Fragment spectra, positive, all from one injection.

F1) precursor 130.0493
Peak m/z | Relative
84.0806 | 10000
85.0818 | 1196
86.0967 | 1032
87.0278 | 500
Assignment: Ion formula probably C5H8NO3+. Much of the strong signal is not assigned to this ion. Retention 16 s.

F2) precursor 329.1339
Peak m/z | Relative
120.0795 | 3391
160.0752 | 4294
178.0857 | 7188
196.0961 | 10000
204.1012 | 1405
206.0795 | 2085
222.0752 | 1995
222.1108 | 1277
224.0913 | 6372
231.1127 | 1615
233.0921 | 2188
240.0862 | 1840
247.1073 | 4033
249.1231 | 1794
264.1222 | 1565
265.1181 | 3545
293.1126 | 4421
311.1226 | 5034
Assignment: Ion C14H21N2O7+, likely [M+H]+ of C14H20N2O7; structure open. Estimated probability 0.89. Retention 30 s.
Peaks: 120.0795: C8H10N+; 160.0752: C10H10NO+; 178.0857: C10H12NO2+; 196.0961: C10H14NO3+; 204.1012: C12H14NO2+; 206.0795: C11H12NO3+; 222.0752: C11H12NO4+; 222.1108: C12H16NO3+; 224.0913: C11H14NO4+; 231.1127: C13H15N2O2+ loss of CH6O5; 233.0921: C12H13N2O3+ loss of C2H8O4; 240.0862: C11H14NO5+ loss of C3H7NO2; 247.1073: C13H15N2O3+ loss of CH6O4; 249.1231: C13H17N2O3+ loss of CH4O4; 265.1181: C13H17N2O4+ loss of CH2O2 + H2O; 293.1126: C14H17N2O5+ loss of 2 H2O; 311.1226: C14H19N2O6+ loss of H2O

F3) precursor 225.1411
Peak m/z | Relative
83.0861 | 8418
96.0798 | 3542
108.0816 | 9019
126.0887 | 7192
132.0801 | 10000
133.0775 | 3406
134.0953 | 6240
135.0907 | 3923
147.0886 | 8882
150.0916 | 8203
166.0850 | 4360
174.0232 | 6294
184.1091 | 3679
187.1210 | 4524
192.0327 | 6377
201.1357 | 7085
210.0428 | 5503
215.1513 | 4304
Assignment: By mass alone: 135.0907 C8H11N2+, 134.0953 C9H12N+, 96.0798 C6H10N+, 83.0861 C6H11+. No confident formula. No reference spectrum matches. Retention 187 s.

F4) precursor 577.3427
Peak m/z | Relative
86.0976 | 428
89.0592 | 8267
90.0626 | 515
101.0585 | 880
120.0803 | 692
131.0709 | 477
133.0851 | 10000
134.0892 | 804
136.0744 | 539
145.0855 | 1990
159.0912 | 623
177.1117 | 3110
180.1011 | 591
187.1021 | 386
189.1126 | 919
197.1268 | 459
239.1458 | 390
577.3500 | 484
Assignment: Ion C25H53O14+, likely [M+H]+ of C25H52O14; structure open. Estimated probability 0.89. Retention 190 s.
Peaks: 89.0592: C4H9O2+; 101.0585: C5H9O2+; 133.0851: C6H13O3+; 145.0855: C7H13O3+; 177.1117: C8H17O4+

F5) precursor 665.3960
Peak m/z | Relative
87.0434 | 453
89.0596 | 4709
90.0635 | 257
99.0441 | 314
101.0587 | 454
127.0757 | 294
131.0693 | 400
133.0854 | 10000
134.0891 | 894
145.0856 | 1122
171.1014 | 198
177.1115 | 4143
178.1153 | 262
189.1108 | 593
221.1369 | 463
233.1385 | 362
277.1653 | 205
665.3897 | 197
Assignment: Ion formula probably C29H61O16+. Estimated probability 0.56. Retention 199 s.
Peaks: 87.0434: C4H7O2+; 89.0596: C4H9O2+; 101.0587: C5H9O2+; 131.0693: C6H11O3+; 133.0854: C6H13O3+; 145.0856: C7H13O3+; 177.1115: C8H17O4+; 189.1108: C9H17O4+; 221.1369: C10H21O5+; 665.3897: C29H61O16+ precursor
Structure candidates for C29H60O16 [M+H]+, most likely first: OCCOCCOCCOCCOCCOCCOCCOCC(O)COCCOCCOCCOCCOCCOCCO (in silico): 0.05; OCCOCCOCCOCCOCCOCCOCCOCCOCCOCCOCCOCCOCCOCC(O)CO (in silico): 0.03; OCCOCCOCCOCCOCCOCCOCCOCOCCOCCOCCOCCOCCOCCOCCO (in silico): 0.03; other: 0.89

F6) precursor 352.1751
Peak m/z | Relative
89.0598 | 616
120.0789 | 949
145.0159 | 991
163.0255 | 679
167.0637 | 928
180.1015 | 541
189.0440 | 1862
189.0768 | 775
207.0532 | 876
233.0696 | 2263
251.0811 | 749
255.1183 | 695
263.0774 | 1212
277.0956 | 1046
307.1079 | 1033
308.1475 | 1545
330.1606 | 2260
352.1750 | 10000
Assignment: Ion formula probably C19H22N5O2+. A better scan would help confirm this. Retention 200 s.

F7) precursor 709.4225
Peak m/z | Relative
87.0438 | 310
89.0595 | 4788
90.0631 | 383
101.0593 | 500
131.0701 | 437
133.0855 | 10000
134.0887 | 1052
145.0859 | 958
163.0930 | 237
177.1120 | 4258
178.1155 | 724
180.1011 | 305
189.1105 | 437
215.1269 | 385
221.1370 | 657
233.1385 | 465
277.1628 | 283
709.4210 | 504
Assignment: Ion formula probably C31H65O17+. Estimated probability 0.81. Retention 205 s.
Peaks: 89.0595: C4H9O2+; 101.0593: C5H9O2+; 131.0701: C6H11O3+; 133.0855: C6H13O3+; 145.0859: C7H13O3+; 177.1120: C8H17O4+; 189.1105: C9H17O4+; 221.1370: C10H21O5+; 233.1385: C11H21O5+; 709.4210: C31H65O17+ precursor

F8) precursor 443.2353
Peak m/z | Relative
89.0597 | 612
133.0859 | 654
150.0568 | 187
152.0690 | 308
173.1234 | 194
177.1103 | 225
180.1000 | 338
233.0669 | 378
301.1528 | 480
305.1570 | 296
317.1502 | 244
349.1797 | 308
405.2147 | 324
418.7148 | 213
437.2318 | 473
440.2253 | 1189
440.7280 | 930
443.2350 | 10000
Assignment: By mass alone: 133.0859 C6H13O3+, 89.0597 C4H9O2+. Often a marker: 133.0859 (polyethylene glycol unit), 89.0597 (polyethylene glycol unit); isomers are possible. No confident formula. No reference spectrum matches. Retention 217 s.

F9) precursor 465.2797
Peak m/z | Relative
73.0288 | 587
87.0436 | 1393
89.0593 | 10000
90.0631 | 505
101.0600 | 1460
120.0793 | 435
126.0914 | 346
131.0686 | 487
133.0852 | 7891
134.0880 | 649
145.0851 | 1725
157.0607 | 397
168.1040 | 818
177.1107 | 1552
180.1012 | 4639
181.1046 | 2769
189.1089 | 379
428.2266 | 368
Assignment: By mass alone: 101.0600 C5H9O2+, 89.0593 C4H9O2+, 87.0436 C4H7O2+, 73.0288 C3H5O2+. Often a marker: 89.0593 (polyethylene glycol unit); isomers are possible. No confident formula. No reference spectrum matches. Retention 222 s.

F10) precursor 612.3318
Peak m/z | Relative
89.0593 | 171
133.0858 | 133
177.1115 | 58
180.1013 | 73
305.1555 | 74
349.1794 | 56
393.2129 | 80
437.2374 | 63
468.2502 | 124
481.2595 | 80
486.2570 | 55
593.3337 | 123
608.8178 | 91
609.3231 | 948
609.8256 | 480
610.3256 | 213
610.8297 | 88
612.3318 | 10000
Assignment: By mass alone: 133.0858 C6H13O3+, 89.0593 C4H9O2+. Often a marker: 89.0593 (polyethylene glycol unit); isomers are possible. No confident formula. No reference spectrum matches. Retention 228 s.

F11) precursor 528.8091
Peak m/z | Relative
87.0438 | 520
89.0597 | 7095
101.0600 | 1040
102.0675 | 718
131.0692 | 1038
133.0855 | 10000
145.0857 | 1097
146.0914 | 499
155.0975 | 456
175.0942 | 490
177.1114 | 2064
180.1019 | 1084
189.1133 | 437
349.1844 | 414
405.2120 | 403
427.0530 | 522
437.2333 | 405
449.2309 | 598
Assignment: By mass alone: 145.0857 C7H13O3+, 101.0600 C5H9O2+, 89.0597 C4H9O2+, 87.0438 C4H7O2+. Often a marker: 89.0597 (polyethylene glycol unit); isomers are possible. No confident formula. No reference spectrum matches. Retention 229 s.

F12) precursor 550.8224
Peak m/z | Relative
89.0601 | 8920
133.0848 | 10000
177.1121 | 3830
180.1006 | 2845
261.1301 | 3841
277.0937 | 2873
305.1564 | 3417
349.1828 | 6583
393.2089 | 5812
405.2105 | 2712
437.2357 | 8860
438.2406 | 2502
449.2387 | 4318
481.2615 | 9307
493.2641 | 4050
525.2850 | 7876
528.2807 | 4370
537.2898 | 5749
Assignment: By mass alone: 89.0601 C4H9O2+. Often a marker: 89.0601 (polyethylene glycol unit); isomers are possible. No confident formula. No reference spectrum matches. Retention 230 s.

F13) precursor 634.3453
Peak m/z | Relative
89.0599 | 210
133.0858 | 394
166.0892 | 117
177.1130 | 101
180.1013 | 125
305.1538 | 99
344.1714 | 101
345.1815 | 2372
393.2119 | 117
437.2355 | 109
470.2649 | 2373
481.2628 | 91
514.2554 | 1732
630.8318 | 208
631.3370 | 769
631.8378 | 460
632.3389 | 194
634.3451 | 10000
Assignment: By mass alone: 133.0858 C6H13O3+, 89.0599 C4H9O2+. Often a marker: 133.0858 (polyethylene glycol unit); isomers are possible. No confident formula. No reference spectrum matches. Retention 231 s.

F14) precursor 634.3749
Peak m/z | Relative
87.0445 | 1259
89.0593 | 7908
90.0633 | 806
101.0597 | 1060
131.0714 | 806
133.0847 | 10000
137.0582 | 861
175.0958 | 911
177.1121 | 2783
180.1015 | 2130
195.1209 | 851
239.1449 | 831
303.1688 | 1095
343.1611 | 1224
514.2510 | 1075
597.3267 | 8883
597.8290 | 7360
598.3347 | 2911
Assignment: By mass alone: 101.0597 C5H9O2+, 89.0593 C4H9O2+, 87.0445 C4H7O2+. Often a marker: 89.0593 (polyethylene glycol unit); isomers are possible. No confident formula. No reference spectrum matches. Retention 234 s.

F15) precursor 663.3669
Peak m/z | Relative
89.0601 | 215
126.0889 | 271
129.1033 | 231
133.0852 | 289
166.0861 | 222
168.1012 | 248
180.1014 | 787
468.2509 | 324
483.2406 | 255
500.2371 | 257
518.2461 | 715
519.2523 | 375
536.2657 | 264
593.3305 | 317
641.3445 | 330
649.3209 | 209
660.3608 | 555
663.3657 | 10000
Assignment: By mass alone: 89.0601 C4H9O2+. Often a marker: 89.0601 (polyethylene glycol unit); isomers are possible. No confident formula. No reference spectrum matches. Retention 242 s.

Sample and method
Sample origin: Homo sapiens
Acquired on: maXis
Preparation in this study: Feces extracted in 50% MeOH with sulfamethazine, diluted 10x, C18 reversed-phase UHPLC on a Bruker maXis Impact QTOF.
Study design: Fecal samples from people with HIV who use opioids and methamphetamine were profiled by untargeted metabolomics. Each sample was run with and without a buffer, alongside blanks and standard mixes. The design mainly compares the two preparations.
Sample metadata: extract: 50% methanol; treatment: no buffer; method: C18 RP-UHPLC, Bruker maXis Impact; clinical group: HIV infection with opioid and methamphetamine addiction; material: feces
Title: SEED - HNRC MIBI HIV fecal samples 04042019
Keywords: CMI, SEED, HIV, fecal, Human
MassIVE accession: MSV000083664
